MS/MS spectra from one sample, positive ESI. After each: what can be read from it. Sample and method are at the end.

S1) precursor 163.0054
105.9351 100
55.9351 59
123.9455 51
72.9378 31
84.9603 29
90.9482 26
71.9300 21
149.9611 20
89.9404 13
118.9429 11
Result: Likely inorganic or metal-containing ion. Estimated probability 0.80. The spectrum may be mixed. Retention 0.9 min. CE 40.

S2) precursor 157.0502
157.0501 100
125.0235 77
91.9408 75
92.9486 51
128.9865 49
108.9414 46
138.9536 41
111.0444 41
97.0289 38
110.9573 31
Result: Tentative composition C7H9O4+. This scan alone may not settle the call. Some main peaks are unassigned, so the spectrum may be mixed. The spectrum may be mixed. Retention 0.9 min. CE 40.

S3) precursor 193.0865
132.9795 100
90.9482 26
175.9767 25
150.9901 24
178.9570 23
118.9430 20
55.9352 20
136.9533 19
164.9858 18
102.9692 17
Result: Probably not a sample metabolite as such: calcium adduct ion, CaC6H16N3Na+. Estimated probability 0.57. The spectrum may be mixed. Retention 0.8 min. CE 40.

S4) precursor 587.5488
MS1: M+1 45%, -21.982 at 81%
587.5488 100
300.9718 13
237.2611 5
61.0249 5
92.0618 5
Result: Tentative composition C36H72N2NaO2+. This ion alone may not settle the call. Retention 0.9 min. CE 40.

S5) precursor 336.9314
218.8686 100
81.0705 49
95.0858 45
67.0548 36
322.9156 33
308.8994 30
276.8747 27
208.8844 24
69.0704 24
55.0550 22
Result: Probably not a sample metabolite as such: iron adduct ion, Fe2C4H16NO7Cl+. Estimated probability 0.54. The spectrum may be mixed. Retention 0.8 min. CE 40.

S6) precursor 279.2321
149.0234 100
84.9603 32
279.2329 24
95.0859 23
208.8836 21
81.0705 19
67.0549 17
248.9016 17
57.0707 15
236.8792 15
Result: Tentative composition C18H31O2+. Some main peaks are unassigned, so the spectrum may be mixed. The spectrum may be mixed. Retention 0.8 min. CE 40.

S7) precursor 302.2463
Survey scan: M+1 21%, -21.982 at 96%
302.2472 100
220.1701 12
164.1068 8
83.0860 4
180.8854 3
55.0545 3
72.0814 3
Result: Tentative composition C20H32NO+. Estimated probability 0.67. Retention 0.9 min. CE 40.
Annotated peaks: 55.0545: C4H7+; 72.0814: C4H10N+; 83.0860: C6H11+; 164.1068: C10H14NO+; 220.1701: C14H22NO+ (loss of C6H10); 302.2472: C20H32NO+ (precursor)

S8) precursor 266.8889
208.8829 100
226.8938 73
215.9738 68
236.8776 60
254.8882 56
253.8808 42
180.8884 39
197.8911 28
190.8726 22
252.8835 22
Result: Likely inorganic or metal-containing ion. Estimated probability 0.80. The spectrum may be mixed. Retention 0.9 min. CE 40.

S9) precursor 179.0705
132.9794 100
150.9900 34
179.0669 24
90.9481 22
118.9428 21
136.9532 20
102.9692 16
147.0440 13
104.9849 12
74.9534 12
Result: Tentative composition C10H11O3+. This spectrum alone may not be enough to confirm it. Some main peaks are unassigned, so the spectrum may be mixed. The spectrum may be mixed. Retention 0.8 min. CE 40.

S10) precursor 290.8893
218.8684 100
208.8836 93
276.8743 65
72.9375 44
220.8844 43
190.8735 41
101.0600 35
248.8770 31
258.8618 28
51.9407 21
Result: Likely inorganic or metal-containing ion. Estimated probability 0.80. The spectrum may be mixed. Retention 0.9 min. CE 40.

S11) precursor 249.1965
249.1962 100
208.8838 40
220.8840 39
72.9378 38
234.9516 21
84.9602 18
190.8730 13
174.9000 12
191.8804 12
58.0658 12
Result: Likely inorganic or metal-containing ion. Estimated probability 0.80. The spectrum may be mixed. Retention 0.9 min. CE 40.

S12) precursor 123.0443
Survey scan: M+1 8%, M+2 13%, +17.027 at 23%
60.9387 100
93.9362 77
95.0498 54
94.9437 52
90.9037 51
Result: The ion is C7H7O2+. May be an in-source fragment. Some main peaks are unassigned, so the spectrum may be mixed. Retention 0.9 min. CE 40.

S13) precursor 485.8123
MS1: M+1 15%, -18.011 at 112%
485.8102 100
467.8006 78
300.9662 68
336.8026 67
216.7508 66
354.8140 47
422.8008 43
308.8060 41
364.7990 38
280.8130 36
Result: Likely inorganic or metal-containing ion. Estimated probability 0.65. Retention 0.9 min. CE 40.

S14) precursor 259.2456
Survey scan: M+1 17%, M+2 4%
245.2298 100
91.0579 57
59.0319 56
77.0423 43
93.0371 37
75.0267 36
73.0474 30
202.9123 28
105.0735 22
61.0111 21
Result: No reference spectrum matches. No confident formula. Retention 0.9 min. CE 40.

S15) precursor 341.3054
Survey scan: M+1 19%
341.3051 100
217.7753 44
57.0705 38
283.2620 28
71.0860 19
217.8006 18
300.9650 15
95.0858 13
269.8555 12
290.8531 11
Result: Tentative composition C21H41O3+. Retention 0.8 min. CE 40.

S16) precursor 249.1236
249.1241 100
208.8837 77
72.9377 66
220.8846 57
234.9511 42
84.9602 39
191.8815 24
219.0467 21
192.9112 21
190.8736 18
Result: Likely inorganic or metal-containing ion. Estimated probability 0.80. The spectrum may be mixed. Retention 0.8 min. CE 40.

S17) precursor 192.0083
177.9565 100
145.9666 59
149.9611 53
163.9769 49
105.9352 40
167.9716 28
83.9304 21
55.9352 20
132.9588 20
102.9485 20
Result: Likely inorganic or metal-containing ion. Estimated probability 0.80. The spectrum may be mixed. Retention 0.9 min. CE 40.

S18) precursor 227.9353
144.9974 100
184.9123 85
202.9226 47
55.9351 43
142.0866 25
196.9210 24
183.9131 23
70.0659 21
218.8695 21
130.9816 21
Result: Likely inorganic or metal-containing ion. Estimated probability 0.80. Retention 0.9 min. CE 40.

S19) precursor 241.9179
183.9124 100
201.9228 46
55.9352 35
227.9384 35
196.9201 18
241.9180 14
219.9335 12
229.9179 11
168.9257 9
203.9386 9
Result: Likely inorganic or metal-containing ion. Estimated probability 0.80. The spectrum may be mixed. Retention 0.8 min. CE 40.

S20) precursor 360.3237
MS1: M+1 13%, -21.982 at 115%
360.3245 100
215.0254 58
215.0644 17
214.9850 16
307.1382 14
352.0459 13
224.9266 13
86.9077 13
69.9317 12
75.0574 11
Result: The ion is C22H43NNaO+. This ion alone may not settle the call. Some main peaks are unassigned, so the spectrum may be mixed. Retention 0.8 min. CE 40.

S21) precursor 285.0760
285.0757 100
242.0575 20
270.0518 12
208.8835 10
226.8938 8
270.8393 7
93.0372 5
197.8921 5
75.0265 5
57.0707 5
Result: [M+H]+ of C16H12O5; a weak lead is Genkwanin, COc1cc(O)c2c(=O)cc(-c3ccc(O)cc3)oc2c1 or something close to it. The spectrum may be mixed. Retention 0.9 min. CE 40.

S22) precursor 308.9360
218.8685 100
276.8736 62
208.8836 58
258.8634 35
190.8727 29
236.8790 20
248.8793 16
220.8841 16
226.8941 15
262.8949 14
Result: Likely inorganic or metal-containing ion. Estimated probability 0.80. The spectrum may be mixed. Retention 0.9 min. CE 40.

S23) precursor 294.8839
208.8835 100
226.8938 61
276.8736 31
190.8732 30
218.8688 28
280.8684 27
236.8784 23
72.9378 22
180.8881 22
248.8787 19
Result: Likely inorganic or metal-containing ion. Estimated probability 0.80. The spectrum may be mixed. Retention 0.8 min. CE 40.

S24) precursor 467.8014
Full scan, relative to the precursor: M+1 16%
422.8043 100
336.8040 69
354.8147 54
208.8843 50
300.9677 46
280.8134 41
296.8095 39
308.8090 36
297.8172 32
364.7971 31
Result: Likely inorganic or metal-containing ion. Estimated probability 0.80. Retention 0.8 min. CE 40.

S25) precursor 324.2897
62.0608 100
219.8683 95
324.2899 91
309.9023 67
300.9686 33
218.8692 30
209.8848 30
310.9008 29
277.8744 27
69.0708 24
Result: Likely the lipid NAE 18:2 (C20H37NO2, [M+H]+). Some main peaks are unassigned, so the spectrum may be mixed. The spectrum may be mixed. Retention 0.9 min. CE 40.

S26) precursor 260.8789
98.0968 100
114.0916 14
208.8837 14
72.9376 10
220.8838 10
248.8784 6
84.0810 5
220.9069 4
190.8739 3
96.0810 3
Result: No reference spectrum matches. No confident formula. The spectrum may be mixed. Retention 0.8 min. CE 40.

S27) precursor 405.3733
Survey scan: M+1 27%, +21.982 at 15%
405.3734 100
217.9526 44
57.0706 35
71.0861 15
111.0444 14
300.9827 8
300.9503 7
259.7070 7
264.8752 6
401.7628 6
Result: Tentative composition C27H49O2+. This scan alone may not settle the call. Retention 0.9 min. CE 40.

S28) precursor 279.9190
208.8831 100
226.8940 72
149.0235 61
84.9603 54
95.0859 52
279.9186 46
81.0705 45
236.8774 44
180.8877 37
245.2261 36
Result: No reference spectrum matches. No confident formula. The spectrum may be mixed. Retention 0.9 min. CE 40.

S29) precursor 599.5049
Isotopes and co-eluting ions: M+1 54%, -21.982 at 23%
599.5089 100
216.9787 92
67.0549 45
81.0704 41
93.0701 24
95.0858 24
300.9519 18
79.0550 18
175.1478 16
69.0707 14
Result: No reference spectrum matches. No confident formula. Low-mass fragments fit 95.0858 C7H11+, 93.0701 C7H9+, 81.0704 C6H9+, 79.0550 C6H7+, 69.0707 C5H9+, 67.0549 C5H7+. Retention 0.9 min. CE 40.

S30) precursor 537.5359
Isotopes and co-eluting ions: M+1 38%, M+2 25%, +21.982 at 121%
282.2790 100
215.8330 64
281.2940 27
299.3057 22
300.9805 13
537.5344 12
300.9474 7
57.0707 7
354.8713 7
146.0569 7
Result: [M+H]+ of C34H68N2O2; a weak lead is N-[2-(hexadecanoylamino)ethyl]hexadecanamide, CCCCCCCCCCCCCCCC(=O)NCCNC(=O)CCCCCCCCCCCCCCC or something close to it. Class: Fatty Acyls. Estimated probability 0.60. Retention 0.9 min. CE 40.
Annotated peaks: 57.0707: C4H9+; 282.2790: C18H36NO+; 299.3057: C18H39N2O+; 537.5344: C34H69N2O2+ (precursor)
Ranked candidates for C34H68N2O2 [M+H]+: N-[2-(hexadecanoylamino)ethyl]hexadecanamide, CCCCCCCCCCCCCCCC(=O)NCCNC(=O)CCCCCCCCCCCCCCC 60%; 2-hexyl-N-[2-(2-hexyldecanoylamino)ethyl]decanamide, CCCCCCCCC(CCCCCC)C(=O)NCCNC(=O)C(CCCCCC)CCCCCCCC 3%; not listed 37%

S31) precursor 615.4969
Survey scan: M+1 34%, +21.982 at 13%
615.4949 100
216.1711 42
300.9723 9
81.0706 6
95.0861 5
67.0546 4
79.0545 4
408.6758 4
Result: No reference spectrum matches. No confident formula. Low-mass fragments fit 95.0861 C7H11+, 81.0706 C6H9+, 79.0545 C6H7+, 67.0546 C5H7+. Retention 0.9 min. CE 40.

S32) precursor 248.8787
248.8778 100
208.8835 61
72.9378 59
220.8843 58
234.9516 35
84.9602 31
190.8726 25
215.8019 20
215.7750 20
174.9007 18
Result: Likely inorganic or metal-containing ion. Estimated probability 0.80. The spectrum may be mixed. Retention 0.9 min. CE 40.

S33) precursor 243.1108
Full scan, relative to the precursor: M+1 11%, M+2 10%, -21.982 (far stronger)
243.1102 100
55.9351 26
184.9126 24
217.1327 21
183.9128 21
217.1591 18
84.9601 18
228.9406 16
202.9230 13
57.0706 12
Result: The ion is C12H16N2NaO2+. This ion alone may not settle the call. Some main peaks are unassigned, so the spectrum may be mixed. Retention 0.9 min. CE 40.

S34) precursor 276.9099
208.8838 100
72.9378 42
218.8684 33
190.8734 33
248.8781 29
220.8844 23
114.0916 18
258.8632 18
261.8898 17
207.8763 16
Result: Likely inorganic or metal-containing ion. Estimated probability 0.80. The spectrum may be mixed. Retention 0.9 min. CE 40.

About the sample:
Organism: Triticum aestivum
Acquired on: Thermo Q Exactive HF-X Orbitrap
Method: positive polarity, C18
Material: grain
Strain: Zhengmai 7698
Extract: 80% methanol
Sample: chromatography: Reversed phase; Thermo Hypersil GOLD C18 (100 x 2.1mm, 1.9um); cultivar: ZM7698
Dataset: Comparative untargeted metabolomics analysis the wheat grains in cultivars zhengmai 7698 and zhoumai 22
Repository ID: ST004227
